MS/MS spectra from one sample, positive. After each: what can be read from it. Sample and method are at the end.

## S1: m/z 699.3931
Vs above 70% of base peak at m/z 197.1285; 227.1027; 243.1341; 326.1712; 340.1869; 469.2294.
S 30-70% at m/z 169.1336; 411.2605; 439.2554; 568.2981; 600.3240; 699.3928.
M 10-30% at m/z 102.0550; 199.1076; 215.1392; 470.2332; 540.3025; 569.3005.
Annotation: C32H55N6O11+; most likely C32H54N6O11 as [M+H]+. No structure assigned. RT = 3.4 min.
Fragment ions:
102.0550 C4H8NO2+
169.1336 C9H17N2O+
197.1285 C10H17N2O2+
199.1076 C9H15N2O3+
215.1392 C10H19N2O3+
227.1027 C10H15N2O4+
243.1341 C11H19N2O4+
326.1712 C15H24N3O5+
340.1869 C16H26N3O5+
469.2294 C21H33N4O8+
540.3025 C25H42N5O8+
568.2981 C26H42N5O9+
600.3240 C27H46N5O10+ (C5H9NO lost)
699.3928 precursor

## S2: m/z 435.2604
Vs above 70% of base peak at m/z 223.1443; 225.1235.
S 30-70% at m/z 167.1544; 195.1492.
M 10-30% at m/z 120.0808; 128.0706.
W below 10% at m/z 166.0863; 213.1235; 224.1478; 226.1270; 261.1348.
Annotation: C22H35N4O5+; most likely C22H34N4O5 as [M+H]+. No structure assigned. RT = 3.0 min.
Fragment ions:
128.0706 C6H10NO2+
166.0863 C9H12NO2+
167.1544 C10H19N2+
195.1492 C11H19N2O+
213.1235 C10H17N2O3+
223.1443 C12H19N2O2+
225.1235 C11H17N2O3+
261.1348 C13H17N4O2+

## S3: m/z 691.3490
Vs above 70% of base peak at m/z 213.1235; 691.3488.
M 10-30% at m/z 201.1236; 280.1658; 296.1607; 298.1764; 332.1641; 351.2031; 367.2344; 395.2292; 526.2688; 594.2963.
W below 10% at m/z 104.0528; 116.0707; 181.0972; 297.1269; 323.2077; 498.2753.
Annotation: Tentative composition C33H51N6O8S+. RT = 3.4 min.
Fragment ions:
104.0528 C4H10NS+
116.0707 C5H10NO2+
181.0972 C9H13N2O2+
201.1236 C9H17N2O3+
213.1235 C10H17N2O3+
280.1658 C14H22N3O3+
296.1607 C14H22N3O4+
298.1764 C14H24N3O4+
395.2292 C19H31N4O5+
594.2963 C28H44N5O7S+ (C5H7NO lost)
691.3488 precursor

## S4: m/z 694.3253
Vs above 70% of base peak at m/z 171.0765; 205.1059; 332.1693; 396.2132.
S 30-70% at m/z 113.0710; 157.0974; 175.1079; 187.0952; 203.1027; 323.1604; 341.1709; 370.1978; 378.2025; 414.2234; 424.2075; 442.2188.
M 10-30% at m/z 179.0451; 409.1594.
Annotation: Fragments with one fitting formula: 171.0765 C7H11N2O3+, 157.0974 C7H13N2O2+, 113.0710 C5H9N2O+. No confident formula. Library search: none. RT = 3.7 min

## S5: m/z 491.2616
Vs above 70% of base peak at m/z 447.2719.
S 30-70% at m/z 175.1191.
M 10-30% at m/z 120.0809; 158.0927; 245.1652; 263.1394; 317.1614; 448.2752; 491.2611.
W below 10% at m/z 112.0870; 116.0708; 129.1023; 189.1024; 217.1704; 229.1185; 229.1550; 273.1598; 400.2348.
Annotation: C23H35N6O6+; most likely C23H34N6O6 as [M+H]+. No structure assigned. RT = 3.1 min.
Fragment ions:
112.0870 C5H10N3+
116.0708 C5H10NO2+
158.0927 C6H12N3O2+
175.1191 C6H15N4O2+
189.1024 C11H13N2O+
217.1704 C14H21N2+
229.1185 C10H17N2O4+
229.1550 C11H21N2O3+
245.1652 C15H21N2O+
263.1394 C14H19N2O3+
273.1598 C16H21N2O2+
317.1614 C16H21N4O3+
400.2348 C21H30N5O3+ (C2H5NO3 lost)
447.2719 C22H35N6O4+ (CO2 lost)
491.2611 precursor

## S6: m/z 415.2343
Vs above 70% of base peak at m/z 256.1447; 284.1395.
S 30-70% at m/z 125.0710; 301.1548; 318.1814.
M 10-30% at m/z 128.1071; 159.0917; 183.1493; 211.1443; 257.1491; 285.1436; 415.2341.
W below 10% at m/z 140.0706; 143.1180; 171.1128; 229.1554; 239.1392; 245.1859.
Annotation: Tentatively CCC(C)C(NC(=O)C(Cc1c[nH]c2ccccc12)NC(=O)C1CCCN1)C(=O)O or a related isomer (C22H30N4O4, [M+H]+). RT = 3.3 min.
Fragment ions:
125.0710 C6H9N2O+
128.1071 C7H14NO+
140.0706 C7H10NO2+
143.1180 C7H15N2O+
159.0917 C10H11N2+
171.1128 C8H15N2O2+
183.1493 C10H19N2O+
211.1443 C11H19N2O2+
229.1554 C11H21N2O3+
239.1392 C12H19N2O3+
245.1859 C12H25N2O3+
256.1447 C15H18N3O+
284.1395 C16H18N3O2+
301.1548 C17H21N2O3+
318.1814 C17H24N3O3+ (C5H7NO lost)
415.2341 precursor

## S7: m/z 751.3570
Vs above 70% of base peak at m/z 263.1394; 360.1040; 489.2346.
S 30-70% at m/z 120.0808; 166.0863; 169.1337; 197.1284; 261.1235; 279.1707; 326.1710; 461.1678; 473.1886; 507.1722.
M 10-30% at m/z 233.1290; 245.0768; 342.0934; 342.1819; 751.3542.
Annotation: Fragments with one fitting formula: 169.1337 C9H17N2O+. No confident formula. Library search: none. RT = 3.3 min

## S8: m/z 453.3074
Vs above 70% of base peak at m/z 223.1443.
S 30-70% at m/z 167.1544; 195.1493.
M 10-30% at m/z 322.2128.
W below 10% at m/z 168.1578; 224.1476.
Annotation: Tentative composition C23H41N4O5+. RT = 3.5 min.
Fragment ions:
167.1544 C10H19N2+
195.1493 C11H19N2O+
223.1443 C12H19N2O2+
322.2128 C17H28N3O3+

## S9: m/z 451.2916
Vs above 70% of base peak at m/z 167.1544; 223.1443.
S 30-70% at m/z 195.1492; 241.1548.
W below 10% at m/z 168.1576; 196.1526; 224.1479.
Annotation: Tentative composition C23H39N4O5+. RT = 3.5 min.
Fragment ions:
167.1544 C10H19N2+
195.1492 C11H19N2O+
223.1443 C12H19N2O2+
241.1548 C12H21N2O3+

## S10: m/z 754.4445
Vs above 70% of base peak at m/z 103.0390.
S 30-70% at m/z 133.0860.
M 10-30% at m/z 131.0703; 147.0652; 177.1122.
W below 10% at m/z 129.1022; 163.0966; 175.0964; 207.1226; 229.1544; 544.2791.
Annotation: C32H68NO18+; most likely C32H64O18 as [M+NH4]+. No structure assigned. RT = 3.3 min.
Fragment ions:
103.0390 C4H7O3+
131.0703 C6H11O3+
133.0860 C6H13O3+
147.0652 C6H11O4+
163.0966 C7H15O4+
175.0964 C8H15O4+
177.1122 C8H17O4+
207.1226 C9H19O5+

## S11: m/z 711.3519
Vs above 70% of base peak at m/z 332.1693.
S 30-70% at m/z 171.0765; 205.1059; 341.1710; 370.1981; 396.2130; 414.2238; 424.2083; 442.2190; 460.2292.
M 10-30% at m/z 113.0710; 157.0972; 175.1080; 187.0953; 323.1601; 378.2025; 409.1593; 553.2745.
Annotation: Fragments with one fitting formula: 171.0765 C7H11N2O3+, 157.0972 C7H13N2O2+, 113.0710 C5H9N2O+. No confident formula. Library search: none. RT = 3.7 min

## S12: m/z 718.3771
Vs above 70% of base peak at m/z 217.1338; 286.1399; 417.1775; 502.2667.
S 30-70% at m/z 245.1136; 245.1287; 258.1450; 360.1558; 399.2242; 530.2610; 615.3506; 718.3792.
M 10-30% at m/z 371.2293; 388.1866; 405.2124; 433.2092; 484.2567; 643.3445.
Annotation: Precursor loses C2H5NO2 to 643.3445. No confident formula. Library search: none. RT = 3.3 min

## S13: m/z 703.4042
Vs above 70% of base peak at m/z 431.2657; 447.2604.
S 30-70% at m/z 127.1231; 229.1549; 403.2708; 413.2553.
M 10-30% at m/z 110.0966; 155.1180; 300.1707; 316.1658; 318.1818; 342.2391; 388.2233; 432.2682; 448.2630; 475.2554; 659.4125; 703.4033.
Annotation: Fragments with one fitting formula: 155.1180 C8H15N2O+, 127.1231 C7H15N2+, 110.0966 C7H12N+. No confident formula. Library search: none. RT = 3.4 min

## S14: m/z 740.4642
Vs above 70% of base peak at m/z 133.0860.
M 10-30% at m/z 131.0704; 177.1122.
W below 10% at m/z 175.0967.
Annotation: [M+NH4]+ of C32H66O17; probably HO-PEG16-OH, OCCOCCOCCOCCOCCOCCOCCOCCOCCOCCOCCOCCOCCOCCOCCOCCO or a near isomer. RT = 3.3 min.
Fragment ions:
131.0704 C6H11O3+
133.0860 C6H13O3+
175.0967 C8H15O4+
177.1122 C8H17O4+
Candidates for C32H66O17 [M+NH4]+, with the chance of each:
HO-PEG16-OH, OCCOCCOCCOCCOCCOCCOCCOCCOCCOCCOCCOCCOCCOCCOCCOCCO, p=48%
CCOC(O)COCCOCCOCCOCCOCCOCCOCCOCCOCCOCCOCCOCCOCCOCCO, p=3%
not listed, p=49%

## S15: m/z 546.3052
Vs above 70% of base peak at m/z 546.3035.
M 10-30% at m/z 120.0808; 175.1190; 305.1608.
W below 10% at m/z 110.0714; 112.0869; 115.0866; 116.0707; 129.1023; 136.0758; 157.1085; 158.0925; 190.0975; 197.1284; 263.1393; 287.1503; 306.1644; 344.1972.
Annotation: Formula candidates: C23H41FN7O7+ (score 0.59, explains 97%). If right, neutral C23H40FN7O7, [M+H]+. Under C23H41FN7O7+: main product ions: 263.1393 C14H19N2O3+, 197.1284 C10H17N2O2+, 190.0975 C10H12N3O+, 175.1190 C6H15N4O2+, 158.0925 C6H12N3O2+, 157.1085 C6H13N4O+, 136.0758 C8H10NO+, 116.0707 C5H10NO2+, 115.0866 C5H11N2O+, 112.0869 C5H10N3+, 110.0714 C5H8N3+. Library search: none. RT = 3.0 min

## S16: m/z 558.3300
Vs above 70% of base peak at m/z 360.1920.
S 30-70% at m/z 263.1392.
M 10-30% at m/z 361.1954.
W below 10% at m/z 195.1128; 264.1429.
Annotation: [M+H]+ of C29H43N5O6; probably CC(C)C(N)C(=O)NC(C(=O)N1CCCC1C(=O)N1CCCC1C(=O)NC(Cc1ccccc1)C(=O)O)C(C)C or a near isomer. RT = 3.1 min.
Fragment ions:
195.1128 C10H15N2O2+
263.1392 C14H19N2O3+
360.1920 C19H26N3O4+
Candidates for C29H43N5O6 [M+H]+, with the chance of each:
CC(C)C(N)C(=O)NC(C(=O)N1CCCC1C(=O)N1CCCC1C(=O)NC(Cc1ccccc1)C(=O)O)C(C)C, p=78%
not listed, p=22%

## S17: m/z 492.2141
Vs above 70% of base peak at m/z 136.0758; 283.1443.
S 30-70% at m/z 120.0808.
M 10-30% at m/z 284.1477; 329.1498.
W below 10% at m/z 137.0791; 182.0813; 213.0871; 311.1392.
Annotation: Tentatively Tyr-Phe-Tyr, NC(Cc1ccc(O)cc1)C(=O)NC(Cc1ccccc1)C(=O)NC(Cc1ccc(O)cc1)C(=O)O or a related isomer (C27H29N3O6, [M+H]+). RT = 3.1 min.
Fragment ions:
136.0758 C8H10NO+
182.0813 C9H12NO3+
213.0871 C9H13N2O4+
283.1443 C17H19N2O2+
311.1392 C18H19N2O3+
329.1498 C18H21N2O4+
Candidates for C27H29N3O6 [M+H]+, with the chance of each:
Tyr-Phe-Tyr, NC(Cc1ccc(O)cc1)C(=O)NC(Cc1ccccc1)C(=O)NC(Cc1ccc(O)cc1)C(=O)O, p=27%
Phe-Tyr-Tyr, NC(Cc1ccccc1)C(=O)NC(Cc1ccc(O)cc1)C(=O)NC(Cc1ccc(O)cc1)C(=O)O, p=9%
not listed, p=64%

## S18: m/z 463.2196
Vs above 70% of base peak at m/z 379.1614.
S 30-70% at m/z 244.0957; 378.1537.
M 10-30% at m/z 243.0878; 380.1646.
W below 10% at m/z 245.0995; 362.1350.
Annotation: No confident formula. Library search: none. RT = 3.4 min

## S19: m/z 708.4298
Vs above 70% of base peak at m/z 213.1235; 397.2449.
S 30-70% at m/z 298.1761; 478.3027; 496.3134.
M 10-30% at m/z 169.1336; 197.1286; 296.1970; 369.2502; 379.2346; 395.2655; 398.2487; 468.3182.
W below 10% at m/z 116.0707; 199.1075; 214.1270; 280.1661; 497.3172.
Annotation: [M+H]+ of C34H57N7O9; probably CC(C)C(NC(=O)C(NC(=O)C1CCCN1C(=O)C(N)C(C)O)C(C)C)C(=O)NC(C(=O)N1CCCC1C(=O)N1CCCC1C(=O)O)C(C)C or a near isomer. RT = 2.9 min.
Fragment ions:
116.0707 C5H10NO2+
169.1336 C9H17N2O+
197.1286 C10H17N2O2+
199.1075 C9H15N2O3+
213.1235 C10H17N2O3+
280.1661 C14H22N3O3+
296.1970 C15H26N3O3+
298.1761 C14H24N3O4+
369.2502 C18H33N4O4+
379.2346 C19H31N4O4+
496.3134 C24H42N5O6+
Candidates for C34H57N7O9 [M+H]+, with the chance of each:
CC(C)C(NC(=O)C(NC(=O)C1CCCN1C(=O)C(N)C(C)O)C(C)C)C(=O)NC(C(=O)N1CCCC1C(=O)N1CCCC1C(=O)O)C(C)C, p=80%
not listed, p=20%

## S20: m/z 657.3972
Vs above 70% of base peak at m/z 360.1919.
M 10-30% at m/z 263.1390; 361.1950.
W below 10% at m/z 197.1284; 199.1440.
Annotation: [M+H]+ of C34H52N6O7; probably CC(C)C(N)C(=O)NC(C(=O)NC(C(=O)N1CCCC1C(=O)N1CCCC1C(=O)NC(Cc1ccccc1)C(=O)O)C(C)C)C(C)C or a near isomer. Class: Polypeptides. RT = 3.5 min.
Fragment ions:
197.1284 C10H17N2O2+
199.1440 C10H19N2O2+
263.1390 C14H19N2O3+
360.1919 C19H26N3O4+
Candidates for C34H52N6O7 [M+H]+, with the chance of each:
CC(C)C(N)C(=O)NC(C(=O)NC(C(=O)N1CCCC1C(=O)N1CCCC1C(=O)NC(Cc1ccccc1)C(=O)O)C(C)C)C(C)C, p=72%
not listed, p=28%

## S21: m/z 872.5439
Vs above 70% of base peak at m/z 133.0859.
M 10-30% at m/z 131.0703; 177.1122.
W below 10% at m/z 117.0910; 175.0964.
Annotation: C38H82NO20+; most likely C38H78O20 as [M+NH4]+. No structure assigned. RT = 3.5 min.
Fragment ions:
117.0910 C6H13O2+
131.0703 C6H11O3+
133.0859 C6H13O3+
175.0964 C8H15O4+
177.1122 C8H17O4+
Candidates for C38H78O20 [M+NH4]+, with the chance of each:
OCCOCCOCCOCCOCCOCCOCCOCCOCCOCCOCCOCCOCCOCCOCCOCCOCCOCCOCCO, p=47%
not listed, p=53%

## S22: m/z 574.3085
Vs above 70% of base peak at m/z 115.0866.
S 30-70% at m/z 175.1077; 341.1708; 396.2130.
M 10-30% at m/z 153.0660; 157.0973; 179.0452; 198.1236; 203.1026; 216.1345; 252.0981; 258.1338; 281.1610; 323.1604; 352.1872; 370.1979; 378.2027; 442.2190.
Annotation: C25H44N5O10+; most likely C25H43N5O10 as [M+H]+. No structure assigned. RT = 3.7 min.
Fragment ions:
115.0866 C5H11N2O+
153.0660 C7H9N2O2+
157.0973 C7H13N2O2+
175.1077 C7H15N2O3+
179.0452 C8H7N2O3+
198.1236 C9H16N3O2+
203.1026 C8H15N2O4+
216.1345 C9H18N3O3+
252.0981 C11H14N3O4+
258.1338 C12H20NO5+
281.1610 C13H21N4O3+
323.1604 C16H23N2O5+
341.1708 C16H25N2O6+
352.1872 C17H26N3O5+
370.1979 C17H28N3O6+
378.2027 C19H28N3O5+
396.2130 C19H30N3O6+
442.2190 C20H32N3O8+

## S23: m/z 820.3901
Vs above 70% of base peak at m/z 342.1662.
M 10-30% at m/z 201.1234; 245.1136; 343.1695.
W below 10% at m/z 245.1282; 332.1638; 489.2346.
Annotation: Tentative composition C38H58N7O11S+. RT = 3.4 min.
Fragment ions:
201.1234 C9H17N2O3+
245.1136 C10H17N2O5+
245.1282 C14H17N2O2+

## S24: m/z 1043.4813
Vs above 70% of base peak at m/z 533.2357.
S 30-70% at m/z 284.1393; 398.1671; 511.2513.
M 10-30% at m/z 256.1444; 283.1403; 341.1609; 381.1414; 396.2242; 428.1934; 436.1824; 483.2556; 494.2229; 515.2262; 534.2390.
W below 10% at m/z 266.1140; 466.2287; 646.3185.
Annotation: C50H71N6O18+; most likely C25H35N3O9 as [2M+H]+. No structure assigned. Another ion of the same compound would help confirm this. RT = 3.1 min.
Fragment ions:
256.1444 C15H18N3O+
266.1140 C12H16N3O4+
283.1403 C12H19N4O4+
284.1393 C16H18N3O2+
381.1414 C16H21N4O7+
646.3185 C29H48N3O13+

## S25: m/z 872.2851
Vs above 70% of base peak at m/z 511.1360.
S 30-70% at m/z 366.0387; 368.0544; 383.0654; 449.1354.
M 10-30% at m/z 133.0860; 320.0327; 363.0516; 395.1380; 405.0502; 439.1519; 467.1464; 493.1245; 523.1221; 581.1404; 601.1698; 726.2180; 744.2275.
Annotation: Fragments with one fitting formula: 133.0860 C6H13O3+. No confident formula. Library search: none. RT = 3.6 min

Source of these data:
Sample origin: Paraburkholderia sp. GV072
Instrument: Q Exactive
Preparation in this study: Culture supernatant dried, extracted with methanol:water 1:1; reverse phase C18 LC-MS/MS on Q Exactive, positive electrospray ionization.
Medium: R2A
Material: culture supernatant
Method: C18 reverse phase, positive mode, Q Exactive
Strain: Paraburkholderia sp. GV072
Extract: methanol-water (1:1)
Study: Populus trees 153 microbial isolates
MassIVE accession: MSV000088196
